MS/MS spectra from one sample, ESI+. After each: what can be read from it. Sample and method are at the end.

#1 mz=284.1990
284.200(100) "C19H26NO+ (precursor)"
173.083(47) "C11H11NO+•"
174.088(8)
198.092(8)
186.091(6) "C12H12NO+"
184.074(6) "C12H10NO+"
144.080(6) "C10H10N+"
172.074(4) "C11H10NO+"
-> [M+H]+ of C19H25NO; best candidate, uncertain: 3-methyl-2-[(E)-non-2-enyl]-1H-quinolin-4-one, CCCCCCC=CCc1[nH]c2ccccc2c(=O)c1C. Eluted at 907 s.
Structure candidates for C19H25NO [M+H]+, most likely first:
62% 3-methyl-2-[(E)-non-2-enyl]-1H-quinolin-4-one, CCCCCCC=CCc1[nH]c2ccccc2c(=O)c1C
6% 2-methyl-3-[(Z)-non-2-enyl]-1H-quinolin-4-one, CCCCCCC=CCc1c(C)[nH]c2ccccc2c1=O
32% other

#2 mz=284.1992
284.200(100) "C19H26NO+ (precursor)"
173.082(68) "C11H11NO+•"
184.075(12) "C12H10NO+"
174.086(10)
186.090(10) "C12H12NO+"
198.091(9) "C13H12NO+"
144.079(8) "C10H10N+"
172.074(6)
130.063(3) "C9H8N+"
-> [M+H]+ of C19H25NO; best candidate, uncertain: 3-methyl-2-[(E)-non-2-enyl]-1H-quinolin-4-one, CCCCCCC=CCc1[nH]c2ccccc2c(=O)c1C. Eluted at 909 s.
Structure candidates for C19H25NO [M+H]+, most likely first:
62% 3-methyl-2-[(E)-non-2-enyl]-1H-quinolin-4-one, CCCCCCC=CCc1[nH]c2ccccc2c(=O)c1C
6% 2-methyl-3-[(Z)-non-2-enyl]-1H-quinolin-4-one, CCCCCCC=CCc1c(C)[nH]c2ccccc2c1=O
32% other

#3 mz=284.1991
284.200(100) "C19H26NO+ (precursor)"
173.083(65) "C11H11NO+•"
184.075(15) "C12H10NO+"
186.090(11) "C12H12NO+"
198.090(10) "C13H12NO+"
174.087(9)
144.080(8) "C10H10N+"
172.075(5) "C11H10NO+"
187.097(4)
-> [M+H]+ of C19H25NO; best candidate, uncertain: 3-methyl-2-[(E)-non-2-enyl]-1H-quinolin-4-one, CCCCCCC=CCc1[nH]c2ccccc2c(=O)c1C. Eluted at 922 s.
Structure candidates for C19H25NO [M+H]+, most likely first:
62% 3-methyl-2-[(E)-non-2-enyl]-1H-quinolin-4-one, CCCCCCC=CCc1[nH]c2ccccc2c(=O)c1C
6% 2-methyl-3-[(Z)-non-2-enyl]-1H-quinolin-4-one, CCCCCCC=CCc1c(C)[nH]c2ccccc2c1=O
32% other

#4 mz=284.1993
284.200(100) "C19H26NO+ (precursor)"
173.083(70) "C11H11NO+•"
198.091(11) "C13H12NO+"
186.091(10)
184.076(9) "C12H10NO+"
144.080(9) "C10H10N+"
174.088(8)
212.105(6) "C14H14NO+"
172.075(5) "C11H10NO+"
187.099(4)
200.105(3)
-> [M+H]+ of C19H25NO; best candidate, uncertain: 3-methyl-2-[(E)-non-2-enyl]-1H-quinolin-4-one, CCCCCCC=CCc1[nH]c2ccccc2c(=O)c1C. Eluted at 924 s.
Structure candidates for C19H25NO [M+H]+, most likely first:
62% 3-methyl-2-[(E)-non-2-enyl]-1H-quinolin-4-one, CCCCCCC=CCc1[nH]c2ccccc2c(=O)c1C
6% 2-methyl-3-[(Z)-non-2-enyl]-1H-quinolin-4-one, CCCCCCC=CCc1c(C)[nH]c2ccccc2c1=O
32% other

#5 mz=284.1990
284.199(100) "C19H26NO+ (precursor)"
173.082(64) "C11H11NO+•"
184.075(12) "C12H10NO+"
198.090(11) "C13H12NO+"
186.090(10) "C12H12NO+"
174.087(10)
212.105(8) "C14H14NO+"
144.080(7) "C10H10N+"
282.187(5)
172.075(4) "C11H10NO+"
199.096(4)
-> [M+H]+ of C19H25NO; best candidate, uncertain: 3-methyl-2-[(E)-non-2-enyl]-1H-quinolin-4-one, CCCCCCC=CCc1[nH]c2ccccc2c(=O)c1C. Class: Quinolines and derivatives. Eluted at 925 s.
Structure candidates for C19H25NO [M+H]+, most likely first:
62% 3-methyl-2-[(E)-non-2-enyl]-1H-quinolin-4-one, CCCCCCC=CCc1[nH]c2ccccc2c(=O)c1C
6% 2-methyl-3-[(Z)-non-2-enyl]-1H-quinolin-4-one, CCCCCCC=CCc1c(C)[nH]c2ccccc2c1=O
32% other

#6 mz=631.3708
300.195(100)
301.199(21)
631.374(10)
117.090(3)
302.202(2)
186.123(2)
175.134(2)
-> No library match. Candidate ion formulas, none certain: C38H51N2O6+, score 0.14. Eluted at 931 s.

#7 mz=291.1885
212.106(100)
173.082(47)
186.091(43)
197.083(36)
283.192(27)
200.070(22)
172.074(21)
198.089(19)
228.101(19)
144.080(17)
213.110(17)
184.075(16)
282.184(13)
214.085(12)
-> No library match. No confident formula. By mass alone: 144.080 C10H10N+. Eluted at 932 s.

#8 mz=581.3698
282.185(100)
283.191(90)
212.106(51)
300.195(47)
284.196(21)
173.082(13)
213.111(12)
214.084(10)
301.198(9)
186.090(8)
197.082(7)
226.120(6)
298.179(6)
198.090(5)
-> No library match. Candidate ion formulas, none certain: C30H53N4O5S+, score 0.09. Eluted at 932 s.

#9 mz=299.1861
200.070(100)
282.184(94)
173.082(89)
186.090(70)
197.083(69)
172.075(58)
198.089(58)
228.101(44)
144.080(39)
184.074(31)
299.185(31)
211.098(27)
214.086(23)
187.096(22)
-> Probably not a sample metabolite as such: calcium adduct ion, CaC13H29N3O2+. Eluted at 934 s.

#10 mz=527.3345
167.142(100) "C11H19O+"
527.336(55) "C32H47O6+ (precursor)"
509.326(28) "C32H45O5+"
83.085(23) "C6H11+"
483.347(19)
97.100(13) "C7H13+"
510.329(10)
168.145(9)
343.191(6)
484.349(6)
69.069(5) "C5H9+"
465.335(5) "C31H45O3+"
145.100(4) "C11H13+"
315.195(3)
-> Ion C32H47O6+, likely [M+H]+ of C32H46O6; structure open. Eluted at 934 s.

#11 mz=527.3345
167.142(100) "C11H19O+"
527.337(54) "C32H47O6+ (precursor)"
83.085(32) "C6H11+"
509.326(28)
97.100(19) "C7H13+"
483.347(17)
168.146(9)
510.331(9)
69.069(7) "C5H9+"
465.337(6)
484.351(6)
343.192(5)
175.075(5) "C11H11O2+"
145.101(4) "C11H13+"
-> Ion C32H47O6+, likely [M+H]+ of C32H46O6; structure open. Eluted at 935 s.

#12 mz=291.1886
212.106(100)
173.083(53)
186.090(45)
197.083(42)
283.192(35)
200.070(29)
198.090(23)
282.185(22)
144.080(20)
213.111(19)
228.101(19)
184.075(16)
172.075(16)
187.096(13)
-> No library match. No confident formula. By mass alone: 144.080 C10H10N+. Eluted at 935 s.

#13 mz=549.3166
549.318(100)
505.328(24) "C31H46NaO4+"
506.331(7)
547.313(3)
-> Ion C32H46NaO6+, likely [M+Na]+ of C32H46O6; structure open. Eluted at 935 s.

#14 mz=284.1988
284.200(100) "C19H26NO+ (precursor)"
173.083(54) "C11H11NO+•"
212.105(13) "C14H14NO+"
184.075(10) "C12H10NO+"
174.086(10)
198.089(9)
197.082(8)
186.091(6) "C12H12NO+"
282.184(6)
144.080(5) "C10H10N+"
-> [M+H]+ of C19H25NO; best candidate, uncertain: 3-methyl-2-[(E)-non-2-enyl]-1H-quinolin-4-one, CCCCCCC=CCc1[nH]c2ccccc2c(=O)c1C. Eluted at 938 s.
Structure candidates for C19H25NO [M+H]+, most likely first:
60% 3-methyl-2-[(E)-non-2-enyl]-1H-quinolin-4-one, CCCCCCC=CCc1[nH]c2ccccc2c(=O)c1C
6% 2-methyl-3-[(Z)-non-2-enyl]-1H-quinolin-4-one, CCCCCCC=CCc1c(C)[nH]c2ccccc2c1=O
34% other

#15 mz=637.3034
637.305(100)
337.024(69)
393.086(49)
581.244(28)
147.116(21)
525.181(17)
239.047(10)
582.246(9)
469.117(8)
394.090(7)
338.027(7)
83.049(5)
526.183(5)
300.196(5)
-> Ion formula probably C33H51O8P2+. Eluted at 941 s.

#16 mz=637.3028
637.305(100) "C33H51O8P2+ (precursor)"
337.023(90)
393.085(68) "C15H23O8P2+"
581.243(31)
525.180(26)
147.116(24) "C11H15+"
239.046(14) "C11H12O4P+"
469.118(11)
394.089(11)
582.246(11)
338.027(10)
526.183(7)
83.048(6) "C5H7O+"
163.015(4) "C5H8O4P+"
-> Ion formula probably C33H51O8P2+. Eluted at 942 s.
Structure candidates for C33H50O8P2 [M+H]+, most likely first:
47% CC(C)(C)c1ccc(OP2(=O)OCC3(CO2)COP(=O)(Oc2ccc(C(C)(C)C)cc2C(C)(C)C)OC3)c(C(C)(C)C)c1
53% other

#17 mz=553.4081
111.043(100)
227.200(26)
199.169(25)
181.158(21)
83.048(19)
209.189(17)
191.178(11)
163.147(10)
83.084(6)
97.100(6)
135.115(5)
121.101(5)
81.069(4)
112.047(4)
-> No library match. Candidate ion formulas, none certain: C32H57O7+, score 0.37. By mass alone: 163.147 C12H19+, 97.100 C7H13+, 83.084 C6H11+, 83.048 C5H7O+. Eluted at 952 s.

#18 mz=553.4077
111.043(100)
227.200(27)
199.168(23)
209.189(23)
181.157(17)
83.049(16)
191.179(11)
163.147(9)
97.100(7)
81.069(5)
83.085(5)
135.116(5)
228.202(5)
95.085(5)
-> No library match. Candidate ion formulas, none certain: C32H57O7+, score 0.59. The first would be C32H56O7 as [M+H]+. If C32H57O7+: fragments: 227.200 C14H27O2+, 209.189 C14H25O+, 199.168 C12H23O2+, 191.179 C14H23+, 181.157 C12H21O+, 163.147 C12H19+, 135.116 C10H15+, 111.043 C6H7O2+, 97.100 C7H13+, 95.085 C7H11+, 83.085 C6H11+, 83.049 C5H7O+, 81.069 C6H9+. Eluted at 955 s.

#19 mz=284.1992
284.200(100) "C19H26NO+ (precursor)"
173.082(46) "C11H11NO+•"
174.086(9)
198.090(7) "C13H12NO+"
144.079(6) "C10H10N+"
184.075(5) "C12H10NO+"
-> [M+H]+ of C19H25NO; best candidate, uncertain: 3-methyl-2-[(E)-non-2-enyl]-1H-quinolin-4-one, CCCCCCC=CCc1[nH]c2ccccc2c(=O)c1C. Eluted at 955 s.
Structure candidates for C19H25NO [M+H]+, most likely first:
60% 3-methyl-2-[(E)-non-2-enyl]-1H-quinolin-4-one, CCCCCCC=CCc1[nH]c2ccccc2c(=O)c1C
6% 2-methyl-3-[(Z)-non-2-enyl]-1H-quinolin-4-one, CCCCCCC=CCc1c(C)[nH]c2ccccc2c1=O
34% other

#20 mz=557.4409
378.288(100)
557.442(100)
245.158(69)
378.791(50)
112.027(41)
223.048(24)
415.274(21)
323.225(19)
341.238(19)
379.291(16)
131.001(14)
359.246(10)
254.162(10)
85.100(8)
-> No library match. No confident formula. By mass alone: 85.100 C6H13+. Eluted at 972 s.

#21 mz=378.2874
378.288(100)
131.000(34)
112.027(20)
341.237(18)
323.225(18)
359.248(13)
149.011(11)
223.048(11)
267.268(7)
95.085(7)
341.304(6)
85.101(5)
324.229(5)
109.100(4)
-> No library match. No confident formula. By mass alone: 109.100 C8H13+, 95.085 C7H11+, 85.101 C6H13+. Eluted at 975 s.

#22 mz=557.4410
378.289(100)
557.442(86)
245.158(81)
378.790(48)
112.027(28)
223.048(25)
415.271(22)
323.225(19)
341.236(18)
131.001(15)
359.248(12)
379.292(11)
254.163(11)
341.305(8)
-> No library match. No confident formula. Eluted at 975 s.

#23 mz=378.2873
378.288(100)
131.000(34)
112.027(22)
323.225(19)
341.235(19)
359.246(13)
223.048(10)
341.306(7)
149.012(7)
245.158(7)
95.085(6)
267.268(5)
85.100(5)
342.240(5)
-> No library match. No confident formula. By mass alone: 95.085 C7H11+, 85.100 C6H13+. Eluted at 976 s.

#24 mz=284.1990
284.200(100) "C19H26NO+ (precursor)"
173.082(53) "C11H11NO+•"
184.075(9) "C12H10NO+"
186.090(7) "C12H12NO+"
174.086(5)
-> [M+H]+ of C19H25NO; best candidate, uncertain: 3-methyl-2-[(E)-non-2-enyl]-1H-quinolin-4-one, CCCCCCC=CCc1[nH]c2ccccc2c(=O)c1C. Eluted at 976 s.
Structure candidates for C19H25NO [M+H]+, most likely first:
60% 3-methyl-2-[(E)-non-2-enyl]-1H-quinolin-4-one, CCCCCCC=CCc1[nH]c2ccccc2c(=O)c1C
6% 2-methyl-3-[(Z)-non-2-enyl]-1H-quinolin-4-one, CCCCCCC=CCc1c(C)[nH]c2ccccc2c1=O
34% other

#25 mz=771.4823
771.484(100) "C39H72NaO13+ (precursor)"
315.104(41)
479.370(23)
625.427(6)
267.191(6) "C14H28NaO3+"
480.373(6)
253.177(6) "C13H26NaO3+"
559.308(5)
300.196(5)
333.117(5) "C14H21O9+"
316.108(4)
-> Ion C39H72NaO13+, likely [M+Na]+ of C39H72O13; structure open. Eluted at 990 s.
Structure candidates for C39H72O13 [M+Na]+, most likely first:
13% CCCCCCCCCCCC(CC(=O)OC(CCCCCCCCCC)CC(=O)O)OC1OC(C)C(O)C(O)C1OC1OC(C)C(O)C(O)C1O (in silico)
4% CCCCCCCCCCCC(CC(=O)O)OC(=O)CC(CCCCCCCCCC)OC1OC(C)C(O)C(O)C1OC1OC(C)C(O)C(O)C1O (in silico)
83% other

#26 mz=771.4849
771.486(100) "C39H72NaO13+ (precursor)"
315.105(44) "C14H19O8+"
479.371(20) "C29H51O5+"
625.431(6)
267.193(6) "C16H27O3+"
333.115(6)
480.377(6)
316.108(5)
129.054(3) "C6H9O3+"
626.430(3)
253.177(3) "C15H25O3+"
169.045(3) "C6H10NaO4+"
85.028(3) "C4H5O2+"
413.249(2) "C20H38NaO7+"
-> Ion C39H72NaO13+, likely [M+Na]+ of C39H72O13; structure open. Eluted at 991 s.
Structure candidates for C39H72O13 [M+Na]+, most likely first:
13% CCCCCCCCCCCC(CC(=O)OC(CCCCCCCCCC)CC(=O)O)OC1OC(C)C(O)C(O)C1OC1OC(C)C(O)C(O)C1O (in silico)
4% CCCCCCCCCCCC(CC(=O)O)OC(=O)CC(CCCCCCCCCC)OC1OC(C)C(O)C(O)C1OC1OC(C)C(O)C(O)C1O (in silico)
83% other

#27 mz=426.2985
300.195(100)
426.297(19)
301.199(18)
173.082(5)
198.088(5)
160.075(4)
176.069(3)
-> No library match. Candidate ion formulas, none certain: C27H40NO3+, score 0.44. Eluted at 1004 s.

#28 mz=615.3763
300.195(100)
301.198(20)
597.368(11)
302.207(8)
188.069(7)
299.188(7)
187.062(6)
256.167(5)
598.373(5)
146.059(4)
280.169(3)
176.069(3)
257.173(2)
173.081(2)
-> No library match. Candidate ion formulas, none certain: C38H51N2O5+, score 0.32. Losses from the precursor: H2O to 597.368. Eluted at 1024 s.

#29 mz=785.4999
785.502(100) "C40H74NaO13+ (precursor)"
315.105(43) "C14H19O8+"
493.386(20) "C30H53O5+"
267.192(10) "C14H28NaO3+"
494.392(8)
559.310(7) "C28H47O11+"
639.444(7) "C36H63O9+"
316.109(6)
333.115(5)
129.054(3) "C6H9O3+"
85.028(3) "C4H5O2+"
505.331(3) "C24H50NaO9+"
413.252(3) "C22H37O7+"
-> Likely CCCCCCCCCCCC(CC(=O)O)OC(=O)CC(CCCCCCCCCCC)OC1OC(C)C(O)C(O)C1OC1OC(C)C(O)C(O)C1O or a close isomer (C40H74O13, [M+Na]+). Eluted at 1030 s.
Structure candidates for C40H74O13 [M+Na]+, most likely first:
72% CCCCCCCCCCCC(CC(=O)O)OC(=O)CC(CCCCCCCCCCC)OC1OC(C)C(O)C(O)C1OC1OC(C)C(O)C(O)C1O
28% other

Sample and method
Sample origin: Burkholderia
Instrument: impact
Strain: Burkholderia thailandensis E264
Time: 48 h
Medium: LB
Extract: ethyl acetate
Dataset: Burkholderia trimethoprim LB
MassIVE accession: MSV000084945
